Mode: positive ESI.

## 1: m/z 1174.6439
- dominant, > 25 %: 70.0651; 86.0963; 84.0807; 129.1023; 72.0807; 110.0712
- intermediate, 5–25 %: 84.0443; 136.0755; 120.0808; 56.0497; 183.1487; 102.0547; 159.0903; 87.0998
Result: Small ions: 136.0755 C8H10NO+, 129.1023 C6H13N2O+, 120.0808 C8H10N+, 110.0712 C5H8N3+, 102.0547 C4H8NO2+, 86.0963 C5H12N+, 84.0807 C5H10N+, 84.0443 C4H6NO+, 72.0807 C4H10N+, 70.0651 C4H8N+, 56.0497 C3H6N+. It comes off at 5.6 min.

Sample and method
Sample origin: Mus musculus
Acquired on: Q Exactive
Study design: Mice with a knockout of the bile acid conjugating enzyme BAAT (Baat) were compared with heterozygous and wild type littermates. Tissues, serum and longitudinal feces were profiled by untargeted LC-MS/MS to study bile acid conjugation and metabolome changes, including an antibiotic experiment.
Material: kidney
Extract: 70% methanol
Genotype: Baat knockout
Study: BAAT knockout mouse metabolome
Keywords: Mouse, bile acid, BAAT
